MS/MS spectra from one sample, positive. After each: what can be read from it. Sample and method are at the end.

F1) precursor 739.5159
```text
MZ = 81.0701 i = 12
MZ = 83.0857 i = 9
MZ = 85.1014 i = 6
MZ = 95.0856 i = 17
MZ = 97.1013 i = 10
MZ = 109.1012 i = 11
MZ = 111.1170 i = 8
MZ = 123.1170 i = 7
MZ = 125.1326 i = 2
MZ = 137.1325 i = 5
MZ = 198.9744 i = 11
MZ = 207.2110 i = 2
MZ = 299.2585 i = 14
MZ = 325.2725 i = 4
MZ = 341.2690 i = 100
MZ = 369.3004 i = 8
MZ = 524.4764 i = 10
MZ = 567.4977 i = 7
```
Ion formula probably C38H76O11P+. Observed at 5.6 min.
Peak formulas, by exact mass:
- 567.4977 = C35H67O5+
- 369.3004 = C22H41O4+
- 341.2690 = C20H37O4+
- 299.2585 = C18H35O3+
- 137.1325 = C10H17+
- 123.1170 = C9H15+
- 111.1170 = C8H15+
- 109.1012 = C8H13+
- 97.1013 = C7H13+
- 95.0856 = C7H11+
- 85.1014 = C6H13+
- 83.0857 = C6H11+
- 81.0701 = C6H9+

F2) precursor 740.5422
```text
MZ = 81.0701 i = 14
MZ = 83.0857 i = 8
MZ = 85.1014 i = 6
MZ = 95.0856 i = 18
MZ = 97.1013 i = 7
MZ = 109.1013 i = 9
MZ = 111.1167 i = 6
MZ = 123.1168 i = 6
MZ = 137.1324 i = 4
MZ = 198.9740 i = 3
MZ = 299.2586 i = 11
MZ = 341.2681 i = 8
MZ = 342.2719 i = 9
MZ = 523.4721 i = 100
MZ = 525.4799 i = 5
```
Ion formula probably C38H79NO10P+. Observed at 5.7 min.
Peak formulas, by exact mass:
- 523.4721 = C33H63O4+
- 341.2681 = C20H37O4+
- 299.2586 = C18H35O3+
- 137.1324 = C10H17+
- 123.1168 = C9H15+
- 111.1167 = C8H15+
- 109.1013 = C8H13+
- 97.1013 = C7H13+
- 95.0856 = C7H11+
- 85.1014 = C6H13+
- 83.0857 = C6H11+
- 81.0701 = C6H9+

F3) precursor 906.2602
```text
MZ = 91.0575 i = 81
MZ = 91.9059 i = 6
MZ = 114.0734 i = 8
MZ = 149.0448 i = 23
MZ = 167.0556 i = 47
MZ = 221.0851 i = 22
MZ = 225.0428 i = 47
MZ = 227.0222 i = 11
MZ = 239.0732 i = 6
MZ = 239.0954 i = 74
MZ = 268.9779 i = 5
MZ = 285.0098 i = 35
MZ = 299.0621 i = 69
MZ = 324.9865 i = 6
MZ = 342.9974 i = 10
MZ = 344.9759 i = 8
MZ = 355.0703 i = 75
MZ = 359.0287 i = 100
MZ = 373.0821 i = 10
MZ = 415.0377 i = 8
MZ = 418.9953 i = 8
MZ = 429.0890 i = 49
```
Reads as siloxane background ion. Observed at 5.9 min.

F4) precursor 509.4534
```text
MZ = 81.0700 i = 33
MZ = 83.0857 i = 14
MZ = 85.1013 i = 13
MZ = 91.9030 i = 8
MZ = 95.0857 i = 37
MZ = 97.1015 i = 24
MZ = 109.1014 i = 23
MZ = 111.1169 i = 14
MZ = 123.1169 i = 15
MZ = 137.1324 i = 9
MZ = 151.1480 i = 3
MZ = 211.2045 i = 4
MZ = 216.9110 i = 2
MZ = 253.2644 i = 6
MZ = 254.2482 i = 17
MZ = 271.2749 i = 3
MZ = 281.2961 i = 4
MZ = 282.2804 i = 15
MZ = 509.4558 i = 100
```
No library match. No formula scored well. By mass alone: 151.1480 C11H19+, 137.1324 C10H17+, 123.1169 C9H15+, 111.1169 C8H15+, 109.1014 C8H13+, 97.1015 C7H13+, 95.0857 C7H11+, 85.1013 C6H13+, 83.0857 C6H11+, 81.0700 C6H9+. Observed at 5.7 min.

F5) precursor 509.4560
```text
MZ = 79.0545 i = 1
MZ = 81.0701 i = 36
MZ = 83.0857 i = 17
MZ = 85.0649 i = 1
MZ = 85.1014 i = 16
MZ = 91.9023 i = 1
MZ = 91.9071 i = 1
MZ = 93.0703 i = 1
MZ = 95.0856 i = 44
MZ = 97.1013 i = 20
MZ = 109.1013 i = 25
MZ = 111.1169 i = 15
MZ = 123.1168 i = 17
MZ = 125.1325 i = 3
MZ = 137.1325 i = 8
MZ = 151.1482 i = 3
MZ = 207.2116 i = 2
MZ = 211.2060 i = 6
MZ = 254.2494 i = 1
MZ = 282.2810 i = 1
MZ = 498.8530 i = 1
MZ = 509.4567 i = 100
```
Ion formula probably C32H61O4+. Observed at 5.6 min.
Peak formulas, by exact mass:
- 509.4567 = C32H61O4+ precursor
- 211.2060 = C14H27O+
- 151.1482 = C11H19+
- 137.1325 = C10H17+
- 125.1325 = C9H17+
- 123.1168 = C9H15+
- 111.1169 = C8H15+
- 109.1013 = C8H13+
- 97.1013 = C7H13+
- 95.0856 = C7H11+
- 85.1014 = C6H13+
- 83.0857 = C6H11+
- 81.0701 = C6H9+

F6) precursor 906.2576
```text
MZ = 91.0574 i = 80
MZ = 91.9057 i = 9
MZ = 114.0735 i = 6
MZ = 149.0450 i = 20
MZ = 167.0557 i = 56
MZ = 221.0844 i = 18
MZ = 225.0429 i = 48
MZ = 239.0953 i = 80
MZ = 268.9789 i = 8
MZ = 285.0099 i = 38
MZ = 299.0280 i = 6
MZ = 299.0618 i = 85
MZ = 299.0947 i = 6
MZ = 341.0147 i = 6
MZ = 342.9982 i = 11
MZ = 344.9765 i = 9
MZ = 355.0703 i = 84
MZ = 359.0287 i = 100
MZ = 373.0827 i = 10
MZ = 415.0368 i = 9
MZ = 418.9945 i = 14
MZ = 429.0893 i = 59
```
Reads as siloxane background ion. Observed at 5.7 min.

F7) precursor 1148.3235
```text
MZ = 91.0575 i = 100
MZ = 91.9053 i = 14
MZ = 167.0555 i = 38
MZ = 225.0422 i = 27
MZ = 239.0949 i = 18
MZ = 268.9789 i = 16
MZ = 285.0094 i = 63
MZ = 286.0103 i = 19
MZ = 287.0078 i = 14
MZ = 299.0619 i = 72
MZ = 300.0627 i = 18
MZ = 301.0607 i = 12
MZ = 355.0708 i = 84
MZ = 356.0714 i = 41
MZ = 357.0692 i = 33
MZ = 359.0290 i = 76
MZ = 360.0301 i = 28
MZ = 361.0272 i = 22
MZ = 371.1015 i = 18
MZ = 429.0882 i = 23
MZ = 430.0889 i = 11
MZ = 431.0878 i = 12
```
Reads as siloxane background ion. Observed at 5.8 min.

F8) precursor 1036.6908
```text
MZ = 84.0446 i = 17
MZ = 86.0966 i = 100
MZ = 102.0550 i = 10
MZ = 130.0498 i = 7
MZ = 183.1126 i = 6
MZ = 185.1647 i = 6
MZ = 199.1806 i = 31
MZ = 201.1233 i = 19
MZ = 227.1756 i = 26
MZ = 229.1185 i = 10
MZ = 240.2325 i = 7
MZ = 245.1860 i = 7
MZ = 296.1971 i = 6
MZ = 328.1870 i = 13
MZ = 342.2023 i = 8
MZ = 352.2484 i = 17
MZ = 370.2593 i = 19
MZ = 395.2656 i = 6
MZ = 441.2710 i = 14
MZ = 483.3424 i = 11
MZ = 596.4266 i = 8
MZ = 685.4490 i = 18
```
C53H94N7O13+; most likely C53H93N7O13 as [M+H]+. No structure assigned. Likely class: Peptidomimetics. Observed at 5.8 min.
Peak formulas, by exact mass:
- 483.3424 = C26H47N2O6+
- 342.2023 = C16H28N3O5+
- 296.1971 = C15H26N3O3+
- 245.1860 = C12H25N2O3+
- 240.2325 = C15H30NO+
- 229.1185 = C10H17N2O4+
- 227.1756 = C12H23N2O2+
- 201.1233 = C9H17N2O3+
- 199.1806 = C11H23N2O+
- 185.1647 = C10H21N2O+
- 183.1126 = C9H15N2O2+
- 130.0498 = C5H8NO3+
- 102.0550 = C4H8NO2+
- 86.0966 = C5H12N+
- 84.0446 = C4H6NO+
Structure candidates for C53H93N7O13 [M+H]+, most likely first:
- 30% Surfactin C, CC(C)CCCCCCCCCC1CC(O)=NC(CCC(=O)O)C(O)=NC(CC(C)C)C(O)=NC(CC(C)C)C(O)=NC(C(C)C)C(O)=NC(CC(=O)O)C(O)=NC(CC(C)C)C(O)=NC(CC(C)C)C(=O)O1
- 15% CCCCCCCCCCCCC1CC(=O)NC(CCC(=O)O)C(=O)NC(CC(C)C)C(=O)NC(CC(C)C)C(=O)NC(C(C)C)C(=O)NC(CC(=O)O)C(=O)NC(CC(C)C)C(=O)NC(CC(C)C)C(=O)O1
- 7% CC(C)CCCCCCCCCCC1OC(=O)C(CC(C)C)NC(=O)C(CC(C)C)NC(=O)C(CC(=O)O)NC(=O)C(C(C)C)NC(=O)C(CC(C)C)NC(=O)C(CC(C)C)NC(=O)C(CCC(=O)O)NC1=O
- 6% CCC(C)CCCCCCCCC1CC(O)=NC(CCC(=O)O)C(O)=NC(CC(C)C)C(O)=NC(CC(C)C)C(O)=NC(C(C)C)C(O)=NC(CC(=O)O)C(O)=NC(CC(C)C)C(O)=NC(CC(C)C)C(=O)O1
- 5% CCC(C)CCCCCCCCC1CC(=O)NC(CCC(=O)O)C(=O)NC(CC(C)C)C(=O)NC(CC(C)C)C(=O)NC(C(C)C)C(=O)NC(CC(=O)O)C(=O)NC(CC(C)C)C(=O)NC(C(C)CC)C(=O)O1
- 37% none of these

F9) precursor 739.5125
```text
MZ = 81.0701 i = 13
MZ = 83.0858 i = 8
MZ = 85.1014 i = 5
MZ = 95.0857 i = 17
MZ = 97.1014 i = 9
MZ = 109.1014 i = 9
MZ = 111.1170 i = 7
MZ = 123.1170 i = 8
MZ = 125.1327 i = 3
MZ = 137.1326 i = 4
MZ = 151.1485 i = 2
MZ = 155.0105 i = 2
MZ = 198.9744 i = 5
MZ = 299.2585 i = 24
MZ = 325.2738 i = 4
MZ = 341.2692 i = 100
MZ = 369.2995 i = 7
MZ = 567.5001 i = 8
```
Ion formula probably C38H76O11P+. Observed at 5.5 min.
Peak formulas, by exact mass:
- 567.5001 = C35H67O5+
- 369.2995 = C22H41O4+
- 341.2692 = C20H37O4+
- 325.2738 = C20H37O3+
- 299.2585 = C18H35O3+
- 123.1170 = C9H15+
- 111.1170 = C8H15+
- 109.1014 = C8H13+
- 97.1014 = C7H13+
- 95.0857 = C7H11+
- 85.1014 = C6H13+
- 83.0858 = C6H11+
- 81.0701 = C6H9+

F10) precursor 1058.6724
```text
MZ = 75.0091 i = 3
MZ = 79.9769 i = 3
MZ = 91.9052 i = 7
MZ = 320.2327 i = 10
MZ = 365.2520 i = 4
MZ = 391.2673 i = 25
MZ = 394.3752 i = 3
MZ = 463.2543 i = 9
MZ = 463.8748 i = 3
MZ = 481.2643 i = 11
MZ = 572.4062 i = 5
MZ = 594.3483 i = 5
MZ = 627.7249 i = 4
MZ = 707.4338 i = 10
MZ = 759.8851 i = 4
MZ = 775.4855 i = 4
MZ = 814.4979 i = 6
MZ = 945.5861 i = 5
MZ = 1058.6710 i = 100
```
C53H93N7NaO13+; most likely C53H93N7O13 as [M+Na]+. No structure assigned. Likely class: Peptidomimetics. Observed at 5.8 min.
Peak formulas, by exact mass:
- 1058.6710 = C53H93N7NaO13+ precursor
- 945.5861 = C47H82N6NaO12+
Structure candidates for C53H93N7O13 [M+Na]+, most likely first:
- 18% Surfactin C, CC(C)CCCCCCCCCC1CC(O)=NC(CCC(=O)O)C(O)=NC(CC(C)C)C(O)=NC(CC(C)C)C(O)=NC(C(C)C)C(O)=NC(CC(=O)O)C(O)=NC(CC(C)C)C(O)=NC(CC(C)C)C(=O)O1
- 10% CC(C)CCCCCCCCCCC1OC(=O)C(CC(C)C)NC(=O)C(CC(C)C)NC(=O)C(CC(=O)O)NC(=O)C(C(C)C)NC(=O)C(CC(C)C)NC(=O)C(CC(C)C)NC(=O)C(CCC(=O)O)NC1=O
- 7% CCCCCCCCCCCCC1CC(=O)NC(CCC(=O)O)C(=O)NC(CC(C)C)C(=O)NC(CC(C)C)C(=O)NC(C(C)C)C(=O)NC(CC(=O)O)C(=O)NC(CC(C)C)C(=O)NC(CC(C)C)C(=O)O1
- 6% CCC(C)CCCCCCCCC1CC(O)=NC(CCC(=O)O)C(O)=NC(CC(C)C)C(O)=NC(CC(C)C)C(O)=NC(C(C)C)C(O)=NC(CC(=O)O)C(O)=NC(CC(C)C)C(O)=NC(CC(C)C)C(=O)O1
- 5% CCC(C)CCCCCCCCC1CC(=O)NC(CCC(=O)O)C(=O)NC(CC(C)C)C(=O)NC(CC(C)C)C(=O)NC(C(C)C)C(=O)NC(CC(=O)O)C(=O)NC(CC(C)C)C(=O)NC(C(C)CC)C(=O)O1
- 54% none of these

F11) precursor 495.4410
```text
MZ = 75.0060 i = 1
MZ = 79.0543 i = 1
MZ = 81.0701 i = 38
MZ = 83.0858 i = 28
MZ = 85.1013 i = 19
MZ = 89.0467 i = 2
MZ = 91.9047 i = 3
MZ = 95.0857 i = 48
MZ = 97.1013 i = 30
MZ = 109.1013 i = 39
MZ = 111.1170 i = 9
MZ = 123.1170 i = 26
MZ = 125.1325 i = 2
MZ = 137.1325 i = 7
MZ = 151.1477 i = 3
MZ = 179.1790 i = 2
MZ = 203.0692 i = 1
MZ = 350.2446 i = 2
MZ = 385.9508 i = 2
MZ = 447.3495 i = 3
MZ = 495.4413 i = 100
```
Ion formula probably C31H59O4+. Observed at 5.5 min.
Peak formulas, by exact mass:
- 495.4413 = C31H59O4+ precursor
- 151.1477 = C11H19+
- 137.1325 = C10H17+
- 125.1325 = C9H17+
- 123.1170 = C9H15+
- 111.1170 = C8H15+
- 109.1013 = C8H13+
- 97.1013 = C7H13+
- 95.0857 = C7H11+
- 85.1013 = C6H13+
- 83.0858 = C6H11+
- 81.0701 = C6H9+

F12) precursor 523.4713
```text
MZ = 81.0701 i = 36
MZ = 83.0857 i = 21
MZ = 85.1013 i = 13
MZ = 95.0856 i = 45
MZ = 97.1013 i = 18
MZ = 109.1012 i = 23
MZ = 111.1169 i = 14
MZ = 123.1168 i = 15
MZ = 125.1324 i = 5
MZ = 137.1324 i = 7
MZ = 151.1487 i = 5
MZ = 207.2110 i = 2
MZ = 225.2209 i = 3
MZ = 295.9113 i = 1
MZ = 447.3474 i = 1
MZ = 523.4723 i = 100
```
Ion formula probably C33H63O4+. Observed at 5.7 min.
Peak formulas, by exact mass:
- 523.4723 = C33H63O4+ precursor
- 225.2209 = C15H29O+
- 207.2110 = C15H27+
- 151.1487 = C11H19+
- 137.1324 = C10H17+
- 125.1324 = C9H17+
- 123.1168 = C9H15+
- 111.1169 = C8H15+
- 109.1012 = C8H13+
- 97.1013 = C7H13+
- 95.0856 = C7H11+
- 85.1013 = C6H13+
- 83.0857 = C6H11+
- 81.0701 = C6H9+

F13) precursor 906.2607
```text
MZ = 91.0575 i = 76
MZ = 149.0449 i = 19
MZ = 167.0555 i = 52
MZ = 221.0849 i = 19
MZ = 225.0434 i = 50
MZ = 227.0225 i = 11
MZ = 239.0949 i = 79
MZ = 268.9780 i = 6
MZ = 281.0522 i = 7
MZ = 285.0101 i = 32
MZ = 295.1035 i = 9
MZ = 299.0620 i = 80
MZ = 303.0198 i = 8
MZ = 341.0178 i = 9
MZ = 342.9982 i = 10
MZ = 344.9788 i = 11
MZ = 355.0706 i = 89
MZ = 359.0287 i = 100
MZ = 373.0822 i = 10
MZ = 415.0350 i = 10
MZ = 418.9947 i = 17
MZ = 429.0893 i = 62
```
Reads as siloxane background ion. Observed at 5.8 min.

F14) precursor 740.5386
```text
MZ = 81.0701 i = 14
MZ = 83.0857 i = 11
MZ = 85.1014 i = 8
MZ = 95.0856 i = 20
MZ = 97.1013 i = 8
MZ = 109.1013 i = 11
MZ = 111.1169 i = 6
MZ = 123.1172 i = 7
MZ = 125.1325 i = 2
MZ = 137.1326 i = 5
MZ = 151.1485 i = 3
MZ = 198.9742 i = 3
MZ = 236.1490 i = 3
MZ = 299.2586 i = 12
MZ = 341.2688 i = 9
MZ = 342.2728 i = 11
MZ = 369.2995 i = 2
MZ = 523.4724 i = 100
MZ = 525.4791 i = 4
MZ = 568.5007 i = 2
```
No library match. No formula scored well. By mass alone: 123.1172 C9H15+, 111.1169 C8H15+, 109.1013 C8H13+, 97.1013 C7H13+, 95.0856 C7H11+, 85.1014 C6H13+, 83.0857 C6H11+, 81.0701 C6H9+. Observed at 5.7 min.

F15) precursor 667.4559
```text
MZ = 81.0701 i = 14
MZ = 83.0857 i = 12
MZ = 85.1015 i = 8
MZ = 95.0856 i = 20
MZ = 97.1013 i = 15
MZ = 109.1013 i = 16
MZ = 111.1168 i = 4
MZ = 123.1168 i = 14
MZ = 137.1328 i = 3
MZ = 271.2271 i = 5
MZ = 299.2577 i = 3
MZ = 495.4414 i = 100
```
C34H68O10P+; most likely C34H67O10P as [M+H]+. No structure assigned. Likely class: Glycerophospholipids. Observed at 5.5 min.
Peak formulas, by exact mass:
- 495.4414 = C31H59O4+
- 271.2271 = C16H31O3+
- 123.1168 = C9H15+
- 111.1168 = C8H15+
- 109.1013 = C8H13+
- 97.1013 = C7H13+
- 95.0856 = C7H11+
- 85.1015 = C6H13+
- 83.0857 = C6H11+
- 81.0701 = C6H9+

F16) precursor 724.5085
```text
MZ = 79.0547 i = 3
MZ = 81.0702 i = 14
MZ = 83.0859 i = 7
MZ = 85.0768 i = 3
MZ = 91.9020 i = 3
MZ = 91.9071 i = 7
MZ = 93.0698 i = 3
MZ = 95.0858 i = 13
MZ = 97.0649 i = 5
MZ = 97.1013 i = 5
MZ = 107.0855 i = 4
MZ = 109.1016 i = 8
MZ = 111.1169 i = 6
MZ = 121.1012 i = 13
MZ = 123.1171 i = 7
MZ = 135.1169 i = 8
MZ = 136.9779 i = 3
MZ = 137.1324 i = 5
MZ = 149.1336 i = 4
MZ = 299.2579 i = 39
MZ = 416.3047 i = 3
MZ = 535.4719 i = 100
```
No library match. No formula scored well. By mass alone: 135.1169 C10H15+, 123.1171 C9H15+, 121.1012 C9H13+, 111.1169 C8H15+, 109.1016 C8H13+, 95.0858 C7H11+, 83.0859 C6H11+, 81.0702 C6H9+. Observed at 5.7 min.

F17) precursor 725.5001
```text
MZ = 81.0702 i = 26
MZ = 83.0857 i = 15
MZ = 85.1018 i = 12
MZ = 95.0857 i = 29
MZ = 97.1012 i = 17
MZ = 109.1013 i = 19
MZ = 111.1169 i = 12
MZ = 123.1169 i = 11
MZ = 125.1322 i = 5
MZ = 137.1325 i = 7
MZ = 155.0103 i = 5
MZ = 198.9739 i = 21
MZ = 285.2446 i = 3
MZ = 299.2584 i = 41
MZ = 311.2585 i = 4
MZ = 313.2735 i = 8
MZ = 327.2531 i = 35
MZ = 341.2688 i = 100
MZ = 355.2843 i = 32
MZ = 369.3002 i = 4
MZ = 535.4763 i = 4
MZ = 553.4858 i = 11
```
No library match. No formula scored well. By mass alone: 137.1325 C10H17+, 123.1169 C9H15+, 111.1169 C8H15+, 109.1013 C8H13+, 97.1012 C7H13+, 95.0857 C7H11+, 85.1018 C6H13+, 83.0857 C6H11+, 81.0702 C6H9+. Observed at 5.5 min.

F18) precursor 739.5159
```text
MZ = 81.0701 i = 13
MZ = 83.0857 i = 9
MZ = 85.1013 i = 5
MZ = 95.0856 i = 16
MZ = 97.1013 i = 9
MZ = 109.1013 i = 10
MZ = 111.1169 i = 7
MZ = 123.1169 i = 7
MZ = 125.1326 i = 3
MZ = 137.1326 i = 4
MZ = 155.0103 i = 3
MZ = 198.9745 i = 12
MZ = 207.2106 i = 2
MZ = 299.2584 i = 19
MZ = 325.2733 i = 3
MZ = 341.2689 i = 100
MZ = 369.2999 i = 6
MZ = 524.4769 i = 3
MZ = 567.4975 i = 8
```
Ion formula probably C38H76O11P+. Observed at 5.5 min.
Peak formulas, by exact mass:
- 567.4975 = C35H67O5+
- 369.2999 = C22H41O4+
- 341.2689 = C20H37O4+
- 299.2584 = C18H35O3+
- 137.1326 = C10H17+
- 123.1169 = C9H15+
- 111.1169 = C8H15+
- 109.1013 = C8H13+
- 97.1013 = C7H13+
- 95.0856 = C7H11+
- 85.1013 = C6H13+
- 83.0857 = C6H11+
- 81.0701 = C6H9+

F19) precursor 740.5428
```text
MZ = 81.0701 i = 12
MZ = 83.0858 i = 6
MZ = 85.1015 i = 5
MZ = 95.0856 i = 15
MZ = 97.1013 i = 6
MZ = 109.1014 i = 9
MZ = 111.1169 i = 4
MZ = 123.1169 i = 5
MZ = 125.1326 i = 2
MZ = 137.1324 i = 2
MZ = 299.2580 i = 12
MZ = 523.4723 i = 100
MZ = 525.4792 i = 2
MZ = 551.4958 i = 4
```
Ion formula probably C38H79NO10P+. Observed at 5.9 min.
Peak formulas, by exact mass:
- 523.4723 = C33H63O4+
- 299.2580 = C18H35O3+
- 123.1169 = C9H15+
- 111.1169 = C8H15+
- 109.1014 = C8H13+
- 97.1013 = C7H13+
- 95.0856 = C7H11+
- 85.1015 = C6H13+
- 83.0858 = C6H11+
- 81.0701 = C6H9+

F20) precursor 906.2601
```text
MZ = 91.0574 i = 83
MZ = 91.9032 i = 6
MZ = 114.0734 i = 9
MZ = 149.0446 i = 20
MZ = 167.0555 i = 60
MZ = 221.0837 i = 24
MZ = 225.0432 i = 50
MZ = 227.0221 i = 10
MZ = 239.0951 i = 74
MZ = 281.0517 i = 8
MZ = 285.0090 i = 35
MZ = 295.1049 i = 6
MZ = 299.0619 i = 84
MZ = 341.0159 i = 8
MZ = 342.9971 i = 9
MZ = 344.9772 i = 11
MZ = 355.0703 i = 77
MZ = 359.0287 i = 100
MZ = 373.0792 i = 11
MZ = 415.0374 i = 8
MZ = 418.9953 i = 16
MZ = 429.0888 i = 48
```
Reads as siloxane background ion. Observed at 5.7 min.

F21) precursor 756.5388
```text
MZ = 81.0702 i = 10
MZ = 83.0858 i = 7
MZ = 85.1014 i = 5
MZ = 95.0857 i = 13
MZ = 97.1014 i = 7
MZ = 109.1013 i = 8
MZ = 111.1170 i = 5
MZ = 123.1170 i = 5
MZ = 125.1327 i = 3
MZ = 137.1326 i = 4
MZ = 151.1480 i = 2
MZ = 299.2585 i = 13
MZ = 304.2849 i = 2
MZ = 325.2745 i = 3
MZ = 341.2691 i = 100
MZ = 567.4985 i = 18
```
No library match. Ranked ion formulas (unconfirmed): C38H79NO11P+ 0.22. By mass alone: 123.1170 C9H15+, 111.1170 C8H15+, 109.1013 C8H13+, 97.1014 C7H13+, 95.0857 C7H11+, 83.0858 C6H11+, 81.0702 C6H9+. Observed at 5.5 min.

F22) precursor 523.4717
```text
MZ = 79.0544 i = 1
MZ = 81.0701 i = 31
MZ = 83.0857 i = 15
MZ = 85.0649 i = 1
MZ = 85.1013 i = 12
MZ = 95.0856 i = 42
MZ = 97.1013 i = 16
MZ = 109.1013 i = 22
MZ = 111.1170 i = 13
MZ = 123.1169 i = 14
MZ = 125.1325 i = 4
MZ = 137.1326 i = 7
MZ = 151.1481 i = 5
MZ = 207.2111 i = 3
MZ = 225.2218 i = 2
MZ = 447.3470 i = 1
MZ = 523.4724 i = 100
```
Ion formula probably C33H63O4+. Observed at 5.8 min.
Peak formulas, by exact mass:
- 523.4724 = C33H63O4+ precursor
- 225.2218 = C15H29O+
- 207.2111 = C15H27+
- 151.1481 = C11H19+
- 137.1326 = C10H17+
- 125.1325 = C9H17+
- 123.1169 = C9H15+
- 111.1170 = C8H15+
- 109.1013 = C8H13+
- 97.1013 = C7H13+
- 95.0856 = C7H11+
- 85.1013 = C6H13+
- 83.0857 = C6H11+
- 81.0701 = C6H9+

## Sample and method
Sample origin: Bacillus subtilis
MS platform: Q Exactive
Data set: Bacillus-Fungus interaction IV
